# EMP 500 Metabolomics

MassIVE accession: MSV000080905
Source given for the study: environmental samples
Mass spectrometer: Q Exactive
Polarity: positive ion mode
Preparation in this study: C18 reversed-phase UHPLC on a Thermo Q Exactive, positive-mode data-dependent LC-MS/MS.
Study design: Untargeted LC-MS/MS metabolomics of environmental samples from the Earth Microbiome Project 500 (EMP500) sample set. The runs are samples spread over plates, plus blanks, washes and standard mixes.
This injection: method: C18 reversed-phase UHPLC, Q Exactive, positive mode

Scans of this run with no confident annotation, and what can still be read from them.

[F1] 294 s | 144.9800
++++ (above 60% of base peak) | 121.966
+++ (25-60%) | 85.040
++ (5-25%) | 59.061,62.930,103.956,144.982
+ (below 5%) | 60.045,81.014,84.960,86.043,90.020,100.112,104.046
Formula: undetermined. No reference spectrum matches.

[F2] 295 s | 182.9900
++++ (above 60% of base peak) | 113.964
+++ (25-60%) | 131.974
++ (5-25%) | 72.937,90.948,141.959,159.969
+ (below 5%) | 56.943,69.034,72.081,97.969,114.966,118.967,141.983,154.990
Likely inorganic or metal-containing ion. A better scan would help confirm this. Estimated probability 0.78.

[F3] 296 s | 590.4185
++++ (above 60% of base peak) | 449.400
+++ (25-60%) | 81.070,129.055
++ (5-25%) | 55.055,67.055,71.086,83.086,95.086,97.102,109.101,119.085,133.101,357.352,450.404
Ion formula probably C31H61NO7P+. Likely class: Glycerophospholipids. Estimated probability 0.90.
Peaks:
- 449.400 C29H53O3+ (C2H8NO4P lost)
- 357.352 C26H45+
- 133.101 C10H13+
- 129.055 C6H9O3+
- 119.085 C9H11+
- 109.101 C8H13+
- 97.102 C7H13+
- 95.086 C7H11+
- 83.086 C6H11+
- 81.070 C6H9+
- 71.086 C5H11+
- 67.055 C5H7+
- 55.055 C4H7+

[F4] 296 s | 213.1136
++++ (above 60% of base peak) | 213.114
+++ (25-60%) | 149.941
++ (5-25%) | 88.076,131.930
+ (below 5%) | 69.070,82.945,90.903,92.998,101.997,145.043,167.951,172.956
Likely inorganic or metal-containing ion. Estimated probability 0.80.

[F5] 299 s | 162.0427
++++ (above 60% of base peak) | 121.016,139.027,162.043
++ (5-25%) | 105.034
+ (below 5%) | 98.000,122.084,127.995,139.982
Probably not a sample metabolite as such: calcium adduct ion, CaC2H10N4O2+. Estimated probability 0.67.

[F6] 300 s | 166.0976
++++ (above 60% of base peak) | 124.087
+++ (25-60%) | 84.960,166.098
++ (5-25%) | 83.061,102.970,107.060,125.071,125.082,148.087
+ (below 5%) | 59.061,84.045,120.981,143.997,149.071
Ion formula probably C8H12N3O+. Estimated probability 0.68.
Structure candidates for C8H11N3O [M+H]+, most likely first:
- N-(4,6-dimethylpyrimidin-2-yl)acetamide, CC(=O)Nc1nc(C)cc(C)n1 0.04
- 1-(4,6-dimethyl-1,3,5-triazin-2-yl)propan-2-one, CC(=O)Cc1nc(C)nc(C)n1 0.03
- N-(2,6-dimethylpyrimidin-4-yl)acetamide, CC(=O)Nc1cc(C)nc(C)n1 (in silico) 0.03
- not listed 0.90
Peaks:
- 166.098 precursor
- 148.087 C8H10N3+ (H2O lost)
- 125.071 C6H9N2O+ (C2H3N lost)
- 124.087 C6H10N3+ (C2H2O lost)
- 107.060 C6H7N2+ (C2H5NO lost)
- 83.061 C4H7N2+ (C4H5NO lost)

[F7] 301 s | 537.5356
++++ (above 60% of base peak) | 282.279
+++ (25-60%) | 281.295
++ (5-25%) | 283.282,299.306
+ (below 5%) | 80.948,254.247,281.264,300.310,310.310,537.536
[M+H]+ of C34H68N2O2; a weak lead is N-[2-(hexadecanoylamino)ethyl]hexadecanamide, CCCCCCCCCCCCCCCC(=O)NCCNC(=O)CCCCCCCCCCCCCCC or something close to it. Likely class: Fatty Acyls. Estimated probability 0.68.
Structure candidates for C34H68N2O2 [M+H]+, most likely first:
- N-[2-(hexadecanoylamino)ethyl]hexadecanamide, CCCCCCCCCCCCCCCC(=O)NCCNC(=O)CCCCCCCCCCCCCCC 0.68
- not listed 0.32
Peaks:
- 537.536 precursor
- 299.306 C18H39N2O+
- 282.279 C18H36NO+
- 281.295 C18H37N2+

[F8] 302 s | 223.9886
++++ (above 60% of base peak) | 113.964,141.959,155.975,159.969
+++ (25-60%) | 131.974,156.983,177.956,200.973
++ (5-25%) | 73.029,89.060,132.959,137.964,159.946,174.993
Likely inorganic or metal-containing ion. Estimated probability 0.80.

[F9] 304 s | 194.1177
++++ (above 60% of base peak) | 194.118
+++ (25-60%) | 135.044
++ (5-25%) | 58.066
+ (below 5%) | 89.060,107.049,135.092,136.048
C11H16NO2+; most likely C11H16NO2 as [M]+. No structure assigned. Estimated probability 0.88.
Structure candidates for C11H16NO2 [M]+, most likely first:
- (4-carboxyphenyl)methyl-trimethylazanium, C[N+](C)(C)Cc1ccc(C(=O)O)cc1 0.57
- (3-carboxyphenyl)methyl-trimethylazanium, C[N+](C)(C)Cc1cccc(C(=O)O)c1 0.06
- not listed 0.37
Peaks:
- 194.118 precursor
- 135.044 C8H7O2+ (C3H9N lost)
- 58.066 C3H8N+ (C8H8O2 lost)

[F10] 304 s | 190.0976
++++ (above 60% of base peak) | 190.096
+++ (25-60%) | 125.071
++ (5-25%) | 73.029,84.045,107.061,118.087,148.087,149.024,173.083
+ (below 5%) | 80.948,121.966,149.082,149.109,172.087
Neutral losses: H2O to 172.087, C2H2O to 148.087. Low-mass fragments fit 118.087 C5H12NO2+, 107.061 C6H7N2+, 84.045 C4H6NO+. Formula: undetermined. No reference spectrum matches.

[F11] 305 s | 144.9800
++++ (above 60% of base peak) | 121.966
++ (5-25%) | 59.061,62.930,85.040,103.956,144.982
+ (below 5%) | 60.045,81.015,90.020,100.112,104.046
Likely inorganic or metal-containing ion. A better scan would help confirm this. Estimated probability 0.65.

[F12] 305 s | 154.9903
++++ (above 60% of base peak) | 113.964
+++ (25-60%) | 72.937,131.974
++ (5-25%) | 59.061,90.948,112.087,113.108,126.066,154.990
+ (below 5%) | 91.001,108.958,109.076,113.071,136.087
Likely inorganic or metal-containing ion. Estimated probability 0.80.

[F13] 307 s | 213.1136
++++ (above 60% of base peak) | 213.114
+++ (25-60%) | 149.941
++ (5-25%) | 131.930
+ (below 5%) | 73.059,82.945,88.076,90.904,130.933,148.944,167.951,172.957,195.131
Likely inorganic or metal-containing ion. Estimated probability 0.80.

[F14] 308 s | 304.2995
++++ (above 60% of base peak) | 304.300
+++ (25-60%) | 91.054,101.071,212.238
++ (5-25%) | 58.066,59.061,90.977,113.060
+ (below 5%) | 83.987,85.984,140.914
Likely Benzododecinium, CCCCCCCCCCCC[N+](C)(C)Cc1ccccc1 or a close isomer (C21H38N, [M]+). Likely class: Benzene and substituted derivatives. Estimated probability 0.74.
Structure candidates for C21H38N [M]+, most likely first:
- Benzododecinium, CCCCCCCCCCCC[N+](C)(C)Cc1ccccc1 0.74
- not listed 0.26
Peaks:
- 304.300 precursor
- 212.238 C14H30N+ (C7H8 lost)
- 91.054 C7H7+
- 58.066 C3H8N+

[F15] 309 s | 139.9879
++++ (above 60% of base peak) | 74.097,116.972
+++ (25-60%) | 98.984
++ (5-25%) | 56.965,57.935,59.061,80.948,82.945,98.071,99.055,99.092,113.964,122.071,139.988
Likely inorganic or metal-containing ion. A better scan would help confirm this. Estimated probability 0.78.

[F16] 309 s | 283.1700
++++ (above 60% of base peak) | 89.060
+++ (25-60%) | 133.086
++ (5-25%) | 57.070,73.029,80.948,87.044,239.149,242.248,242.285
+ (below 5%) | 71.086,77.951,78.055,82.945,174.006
Low-mass fragments fit 89.060 C4H9O2+, 87.044 C4H7O2+, 73.029 C3H5O2+, 57.070 C4H9+. Formula: undetermined. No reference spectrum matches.

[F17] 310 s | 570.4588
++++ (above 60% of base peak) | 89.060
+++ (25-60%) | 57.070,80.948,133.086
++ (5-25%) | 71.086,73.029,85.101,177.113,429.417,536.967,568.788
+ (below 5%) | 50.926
[M+NH4]+ of C29H60O9; a weak lead is CCCCCCCCCCCCCOCCOCCOCCOCCOCCOCCOCCOCCO or something close to it. Likely class: Organooxygen compounds. Estimated probability 0.53.
Structure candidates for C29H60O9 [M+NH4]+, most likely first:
- CCCCCCCCCCCCCOCCOCCOCCOCCOCCOCCOCCOCCO 0.53
- CC(C)CCCCCCCCCCOCCOCCOCCOCCOCCOCCOCCOCCO 0.05
- CCCCCCCCCCCC(C)OCCOCCOCCOCCOCCOCCOCCOCCO 0.04
- not listed 0.38
Peaks:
- 177.113 C8H17O4+
- 133.086 C6H13O3+
- 89.060 C4H9O2+
- 85.101 C6H13+
- 73.029 C3H5O2+
- 71.086 C5H11+
- 57.070 C4H9+

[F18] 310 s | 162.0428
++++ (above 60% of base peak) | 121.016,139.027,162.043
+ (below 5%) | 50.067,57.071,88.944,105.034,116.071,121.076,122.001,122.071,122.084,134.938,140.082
Probably not a sample metabolite as such: calcium adduct ion, CaC2H10N4O2+. Estimated probability 0.67.

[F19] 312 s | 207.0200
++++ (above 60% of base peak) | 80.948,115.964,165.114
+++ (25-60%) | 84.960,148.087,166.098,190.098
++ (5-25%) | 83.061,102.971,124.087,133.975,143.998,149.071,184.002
Formula: undetermined. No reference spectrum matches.

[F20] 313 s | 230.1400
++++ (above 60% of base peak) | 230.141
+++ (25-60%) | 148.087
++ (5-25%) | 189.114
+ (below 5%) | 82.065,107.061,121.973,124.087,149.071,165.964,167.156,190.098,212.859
Ion formula probably C12H16N5+. Estimated probability 0.66.
Peaks:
- 230.141 precursor
- 189.114 C10H13N4+ (C2H3N lost)
- 148.087 C8H10N3+ (C4H6N2 lost)
- 124.087 C6H10N3+ (C6H6N2 lost)
- 107.061 C6H7N2+ (C6H9N3 lost)
- 82.065 C5H8N+ (C7H8N4 lost)

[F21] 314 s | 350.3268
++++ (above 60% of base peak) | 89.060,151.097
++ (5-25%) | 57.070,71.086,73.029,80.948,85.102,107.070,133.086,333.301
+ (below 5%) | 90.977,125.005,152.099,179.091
[M+NH4]+ of C19H40O4; a weak lead is 2-[2-(2-tridecoxyethoxy)ethoxy]ethanol, CCCCCCCCCCCCCOCCOCCOCCO or something close to it. Likely class: Organooxygen compounds. Estimated probability 0.57.
Structure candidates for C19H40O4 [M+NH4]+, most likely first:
- 2-[2-(2-tridecoxyethoxy)ethoxy]ethanol, CCCCCCCCCCCCCOCCOCCOCCO 0.57
- 2-[2-[2-(11-methyldodecoxy)ethoxy]ethoxy]ethanol, CC(C)CCCCCCCCCCOCCOCCOCCO 0.07
- not listed 0.36
Peaks:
- 333.301 C19H41O4+ (NH3 lost)
- 151.097 C6H15O4+ (C13H29N lost)
- 107.070 C4H11O3+
- 85.102 C6H13+
- 73.029 C3H5O2+
- 71.086 C5H11+
- 57.070 C4H9+

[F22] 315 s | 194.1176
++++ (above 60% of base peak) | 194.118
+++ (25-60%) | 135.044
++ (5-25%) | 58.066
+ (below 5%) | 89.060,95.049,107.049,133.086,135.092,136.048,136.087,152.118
C11H16NO2+; most likely C11H16NO2 as [M]+. No structure assigned. Estimated probability 0.88.
Structure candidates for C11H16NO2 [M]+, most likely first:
- (4-carboxyphenyl)methyl-trimethylazanium, C[N+](C)(C)Cc1ccc(C(=O)O)cc1 0.57
- (3-carboxyphenyl)methyl-trimethylazanium, C[N+](C)(C)Cc1cccc(C(=O)O)c1 0.06
- not listed 0.37
Peaks:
- 194.118 precursor
- 135.044 C8H7O2+ (C3H9N lost)
- 107.049 C7H7O+ (C4H9NO lost)
- 58.066 C3H8N+ (C8H8O2 lost)

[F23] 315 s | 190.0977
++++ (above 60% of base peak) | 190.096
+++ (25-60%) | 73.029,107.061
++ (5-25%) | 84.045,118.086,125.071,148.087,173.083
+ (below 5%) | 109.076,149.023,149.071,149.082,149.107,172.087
Neutral losses: H2O to 172.087, C2H2O to 148.087. Low-mass fragments fit 109.076 C6H9N2+, 107.061 C6H7N2+, 84.045 C4H6NO+. Formula: undetermined. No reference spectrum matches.

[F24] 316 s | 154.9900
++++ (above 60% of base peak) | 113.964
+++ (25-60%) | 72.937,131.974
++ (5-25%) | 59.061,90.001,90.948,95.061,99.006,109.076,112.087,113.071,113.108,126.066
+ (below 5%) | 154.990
Likely inorganic or metal-containing ion. Estimated probability 0.80.

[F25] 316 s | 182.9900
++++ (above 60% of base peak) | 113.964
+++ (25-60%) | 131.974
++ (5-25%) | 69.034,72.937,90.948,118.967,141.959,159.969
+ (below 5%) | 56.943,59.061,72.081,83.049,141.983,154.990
Likely inorganic or metal-containing ion. A better scan would help confirm this. Estimated probability 0.78.

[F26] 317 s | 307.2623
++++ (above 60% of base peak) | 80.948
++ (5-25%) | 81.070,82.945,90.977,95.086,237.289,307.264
Ion formula probably C20H35O2+. A better scan would help confirm this. Some main peaks are unassigned, so the spectrum may be mixed.

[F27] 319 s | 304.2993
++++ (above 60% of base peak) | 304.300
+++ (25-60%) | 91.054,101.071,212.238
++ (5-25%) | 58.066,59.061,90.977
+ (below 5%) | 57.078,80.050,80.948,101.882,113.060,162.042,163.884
Likely Benzododecinium, CCCCCCCCCCCC[N+](C)(C)Cc1ccccc1 or a close isomer (C21H38N, [M]+). Likely class: Benzene and substituted derivatives. Estimated probability 0.73.
Structure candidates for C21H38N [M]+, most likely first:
- Benzododecinium, CCCCCCCCCCCC[N+](C)(C)Cc1ccccc1 0.73
- not listed 0.27
Peaks:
- 304.300 precursor
- 212.238 C14H30N+ (C7H8 lost)
- 91.054 C7H7+
- 80.050 C5H6N+
- 58.066 C3H8N+

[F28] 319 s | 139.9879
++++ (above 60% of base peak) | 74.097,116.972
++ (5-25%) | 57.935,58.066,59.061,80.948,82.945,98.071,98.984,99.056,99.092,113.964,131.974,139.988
Likely inorganic or metal-containing ion. A better scan would help confirm this. Estimated probability 0.78.

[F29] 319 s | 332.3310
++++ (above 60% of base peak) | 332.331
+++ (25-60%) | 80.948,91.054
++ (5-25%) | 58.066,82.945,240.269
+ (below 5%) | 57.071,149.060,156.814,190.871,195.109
[M]+ of C23H42N: Benzyl-dimethyl-tetradecylammonium, CCCCCCCCCCCCCC[N+](C)(C)Cc1ccccc1, or an isomer much like it. Likely class: Benzene and substituted derivatives. Estimated probability 0.98.
Structure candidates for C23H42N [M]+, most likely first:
- Benzyl-dimethyl-tetradecylammonium, CCCCCCCCCCCCCC[N+](C)(C)Cc1ccccc1 0.98
- not listed 0.02
Peaks:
- 332.331 precursor
- 240.269 C16H34N+ (C7H8 lost)
- 91.054 C7H7+
- 58.066 C3H8N+
- 57.071 C4H9+
